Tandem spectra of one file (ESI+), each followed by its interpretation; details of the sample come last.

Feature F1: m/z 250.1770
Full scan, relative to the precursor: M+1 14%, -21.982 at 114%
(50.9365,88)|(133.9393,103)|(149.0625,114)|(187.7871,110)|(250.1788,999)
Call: Composition C13H25NNaO2+; not identified further. Another ion of the same compound would help confirm this. RT 719 s. Collision energy 40.

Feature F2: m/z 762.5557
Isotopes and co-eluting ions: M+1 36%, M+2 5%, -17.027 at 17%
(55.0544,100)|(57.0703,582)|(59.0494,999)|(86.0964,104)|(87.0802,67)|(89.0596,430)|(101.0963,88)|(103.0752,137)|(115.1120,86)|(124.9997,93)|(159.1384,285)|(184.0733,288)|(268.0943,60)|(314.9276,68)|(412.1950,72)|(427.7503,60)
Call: Tentative composition C37H80NO14+. This scan alone may not settle the call. Confidence 0.82. RT 720 s. Collision energy 40.
Peaks:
- 184.0733 = C9H12O4+•
- 159.1384 = C9H19O2+
- 115.1120 = C7H15O+
- 103.0752 = C5H11O2+
- 101.0963 = C6H13O+
- 89.0596 = C4H9O2+
- 87.0802 = C5H11O+
- 59.0494 = C3H7O+
- 57.0703 = C4H9+
- 55.0544 = C4H7+

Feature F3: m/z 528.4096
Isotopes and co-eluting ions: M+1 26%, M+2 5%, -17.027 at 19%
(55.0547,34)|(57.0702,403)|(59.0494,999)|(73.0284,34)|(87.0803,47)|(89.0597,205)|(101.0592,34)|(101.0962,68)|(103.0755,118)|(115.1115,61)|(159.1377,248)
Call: Ion C26H58NO9+, likely [M+NH4]+ of C26H54O9; structure open. Confidence 0.80. RT 722 s. Collision energy 40.
Peaks:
- 159.1377 = C9H19O2+
- 115.1115 = C7H15O+
- 103.0755 = C5H11O2+
- 101.0962 = C6H13O+
- 89.0597 = C4H9O2+
- 87.0803 = C5H11O+
- 59.0494 = C3H7O+
- 57.0702 = C4H9+

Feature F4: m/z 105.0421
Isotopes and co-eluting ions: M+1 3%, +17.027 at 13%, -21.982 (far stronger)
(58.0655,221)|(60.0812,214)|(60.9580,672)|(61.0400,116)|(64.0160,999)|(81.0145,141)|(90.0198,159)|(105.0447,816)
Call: No confident match or formula. RT 723 s. Collision energy 40.

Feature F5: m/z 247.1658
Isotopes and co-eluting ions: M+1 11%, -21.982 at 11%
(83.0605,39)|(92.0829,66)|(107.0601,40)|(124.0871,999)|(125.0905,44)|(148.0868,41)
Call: Tentative composition C12H19N6+. Confidence 0.74. RT 724 s. Collision energy 40.
Peaks:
- 148.0868 = C8H10N3+ (loss of C4H9N3)
- 124.0871 = C6H10N3+

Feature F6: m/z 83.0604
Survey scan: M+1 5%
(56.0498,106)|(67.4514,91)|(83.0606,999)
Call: Composition C4H7N2+; not identified further. This scan alone may not settle the call. Confidence 0.97. RT 724 s. Collision energy 40.
Peaks:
- 83.0606 = C4H7N2+ precursor
- 56.0498 = C3H6N+ (loss of HCN)
Chance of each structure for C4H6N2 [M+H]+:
- 0.19 Fomepizole, Cc1cn[nH]c1
- 0.05 1-Methylimidazole, Cn1ccnc1
- 0.76 something else

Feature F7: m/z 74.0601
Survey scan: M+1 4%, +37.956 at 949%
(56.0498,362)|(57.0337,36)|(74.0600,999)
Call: Tentatively Aminoacetone, CC(=O)CN (C3H7NO, [M+H]+). Confidence 0.52. RT 724 s. Collision energy 40.
Peaks:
- 74.0600 = C3H8NO+ precursor
- 57.0337 = C3H5O+ (loss of NH3)
- 56.0498 = C3H6N+ (loss of H2O)
Chance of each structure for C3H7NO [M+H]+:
- 0.52 Aminoacetone, CC(=O)CN
- 0.48 something else

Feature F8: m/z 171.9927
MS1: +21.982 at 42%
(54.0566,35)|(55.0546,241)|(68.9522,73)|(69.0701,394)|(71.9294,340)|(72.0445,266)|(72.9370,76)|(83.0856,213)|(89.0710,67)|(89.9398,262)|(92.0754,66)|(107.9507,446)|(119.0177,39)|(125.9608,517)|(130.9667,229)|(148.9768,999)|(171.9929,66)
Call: Likely iron adduct ion: FeC4H8N2O2+. Confidence 0.90. RT 725 s. Collision energy 40.

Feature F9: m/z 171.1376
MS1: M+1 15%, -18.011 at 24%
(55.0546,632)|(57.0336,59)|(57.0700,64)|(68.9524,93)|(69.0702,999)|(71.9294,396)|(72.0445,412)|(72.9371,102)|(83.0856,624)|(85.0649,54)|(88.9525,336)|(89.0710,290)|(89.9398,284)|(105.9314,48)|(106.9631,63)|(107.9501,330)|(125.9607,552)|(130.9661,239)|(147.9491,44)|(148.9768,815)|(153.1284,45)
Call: Ion C10H19O2+, likely [M+H]+ of C10H18O2; structure open. Much of the strong signal is not assigned to this ion. RT 725 s. Collision energy 40.

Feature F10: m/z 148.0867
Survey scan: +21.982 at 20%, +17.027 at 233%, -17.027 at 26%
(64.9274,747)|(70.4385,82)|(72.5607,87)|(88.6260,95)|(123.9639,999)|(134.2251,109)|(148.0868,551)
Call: Reads as inorganic or metal-containing ion. This scan alone may not settle the call. Confidence 0.78. RT 727 s. Collision energy 40.

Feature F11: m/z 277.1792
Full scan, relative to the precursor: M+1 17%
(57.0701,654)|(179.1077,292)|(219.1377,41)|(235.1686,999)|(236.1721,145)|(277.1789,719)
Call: [M+H]+ of C17H24O3; a weak lead is (2,6-ditert-butyl-4-formylphenyl) acetate, CC(=O)Oc1c(C(C)(C)C)cc(C=O)cc1C(C)(C)C or something close to it. Confidence 0.51. RT 728 s. Collision energy 40.
Peaks:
- 277.1789 = C17H25O3+ precursor
- 235.1686 = C15H23O2+ (loss of C2H2O)
- 219.1377 = C14H19O2+ (loss of C3H6O)
- 57.0701 = C4H9+
Chance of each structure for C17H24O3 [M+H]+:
- 0.21 (2,6-ditert-butyl-4-formylphenyl) acetate, CC(=O)Oc1c(C(C)(C)C)cc(C=O)cc1C(C)(C)C
- 0.05 (2,4-ditert-butyl-6-formylphenyl) acetate, CC(=O)Oc1c(C=O)cc(C(C)(C)C)cc1C(C)(C)C
- 0.03 (3,6-ditert-butyl-2-formylphenyl) acetate, CC(=O)Oc1c(C(C)(C)C)ccc(C(C)(C)C)c1C=O
- 0.03 CC(=O)OC=C1C=C(C(C)(C)C)C(=O)C(C(C)(C)C)=C1
- 0.68 something else

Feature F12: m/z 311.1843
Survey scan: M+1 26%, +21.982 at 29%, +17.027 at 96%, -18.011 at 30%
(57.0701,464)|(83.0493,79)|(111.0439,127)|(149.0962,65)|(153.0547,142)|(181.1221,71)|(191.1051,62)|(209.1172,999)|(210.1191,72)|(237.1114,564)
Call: Ion C17H27O5+, likely [M+H]+ of C17H26O5; structure open. This scan alone may not settle the call. Confidence 0.83. RT 728 s. Collision energy 40.
Peaks:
- 237.1114 = C13H17O4+ (loss of C4H10O)
- 209.1172 = C12H17O3+
- 181.1221 = C11H17O2+
- 153.0547 = C8H9O3+
- 149.0962 = C10H13O+
- 111.0439 = C6H7O2+
- 83.0493 = C5H7O+
- 57.0701 = C4H9+

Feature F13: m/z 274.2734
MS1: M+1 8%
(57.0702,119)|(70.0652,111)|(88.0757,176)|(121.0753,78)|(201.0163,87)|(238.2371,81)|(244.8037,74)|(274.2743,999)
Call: [M+H]+ of C16H35NO2; a weak lead is Lauryldiethanolamine, CCCCCCCCCCCCN(CCO)CCO or something close to it. Confidence 0.53. RT 732 s. Collision energy 40.
Peaks:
- 274.2743 = C16H36NO2+ precursor
- 88.0757 = C4H10NO+
- 70.0652 = C4H8N+
- 57.0702 = C4H9+
Chance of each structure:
- 0.53 Lauryldiethanolamine, CCCCCCCCCCCCN(CCO)CCO as [M+H]+
- 0.13 Palmitic acid, CCCCCCCCCCCCCCCC(=O)O as [M+NH4]+
- 0.34 something else

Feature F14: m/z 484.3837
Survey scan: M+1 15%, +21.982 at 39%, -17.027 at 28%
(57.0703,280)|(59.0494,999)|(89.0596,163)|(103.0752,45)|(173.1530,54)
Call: Tentative composition C24H54NO8+. The call may need more than this one scan. Confidence 0.61. RT 734 s. Collision energy 40.
Peaks:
- 173.1530 = C10H21O2+
- 103.0752 = C5H11O2+
- 89.0596 = C4H9O2+
- 59.0494 = C3H7O+
- 57.0703 = C4H9+
Chance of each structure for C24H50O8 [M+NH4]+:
- 0.22 CCCCCCCCCCOCCOCCOCCOCCOCCOCCOCCO
- 0.78 something else

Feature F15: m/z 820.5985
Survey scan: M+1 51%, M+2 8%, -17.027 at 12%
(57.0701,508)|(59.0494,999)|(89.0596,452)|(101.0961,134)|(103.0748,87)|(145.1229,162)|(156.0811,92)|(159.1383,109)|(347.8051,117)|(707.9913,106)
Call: Tentative composition C40H86NO15+. Confidence 0.62. RT 735 s. Collision energy 40.
Peaks:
- 159.1383 = C9H19O2+
- 156.0811 = C11H10N+
- 145.1229 = C8H17O2+
- 103.0748 = C5H11O2+
- 101.0961 = C6H13O+
- 89.0596 = C4H9O2+
- 59.0494 = C3H7O+
- 57.0701 = C4H9+

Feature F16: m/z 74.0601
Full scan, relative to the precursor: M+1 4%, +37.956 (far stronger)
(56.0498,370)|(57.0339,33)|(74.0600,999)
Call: Tentatively Aminoacetone, CC(=O)CN (C3H7NO, [M+H]+). Confidence 0.52. RT 737 s. Collision energy 40.
Peaks:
- 74.0600 = C3H8NO+ precursor
- 57.0339 = C3H5O+ (loss of NH3)
- 56.0498 = C3H6N+ (loss of H2O)
Chance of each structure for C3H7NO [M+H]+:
- 0.52 Aminoacetone, CC(=O)CN
- 0.48 something else

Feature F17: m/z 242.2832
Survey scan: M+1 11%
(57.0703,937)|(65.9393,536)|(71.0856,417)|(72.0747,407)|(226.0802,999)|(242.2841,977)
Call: Tentative composition C16H36N+. RT 738 s. Collision energy 40.

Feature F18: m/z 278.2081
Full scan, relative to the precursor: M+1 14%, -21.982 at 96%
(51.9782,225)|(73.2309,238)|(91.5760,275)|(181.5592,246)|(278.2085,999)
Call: Composition C15H29NNaO2+; not identified further. Another ion of the same compound would help confirm this. RT 738 s. Collision energy 40.

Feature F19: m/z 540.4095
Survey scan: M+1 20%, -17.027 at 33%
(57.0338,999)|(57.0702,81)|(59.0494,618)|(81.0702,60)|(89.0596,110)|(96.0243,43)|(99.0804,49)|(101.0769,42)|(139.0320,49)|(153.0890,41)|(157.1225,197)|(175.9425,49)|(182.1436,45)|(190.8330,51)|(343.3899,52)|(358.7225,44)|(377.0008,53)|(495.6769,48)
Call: Ion C27H58NO9+, likely [M+NH4]+ of C27H54O9; structure open. This scan alone may not settle the call. Confidence 0.84. RT 739 s. Collision energy 40.
Peaks:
- 157.1225 = C9H17O2+
- 99.0804 = C6H11O+
- 89.0596 = C4H9O2+
- 81.0702 = C6H9+
- 59.0494 = C3H7O+
- 57.0702 = C4H9+
- 57.0338 = C3H5O+
Chance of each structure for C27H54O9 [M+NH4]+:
- 0.16 C=CCOCC(C)OCC(C)OCC(C)OCC(C)OCC(C)OCC(C)OCC(C)OCC(C)O (in silico)
- 0.84 something else

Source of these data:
Species: Canis lupus familiaris
Acquired on: Thermo Q Exactive Orbitrap
Material: serum
Sample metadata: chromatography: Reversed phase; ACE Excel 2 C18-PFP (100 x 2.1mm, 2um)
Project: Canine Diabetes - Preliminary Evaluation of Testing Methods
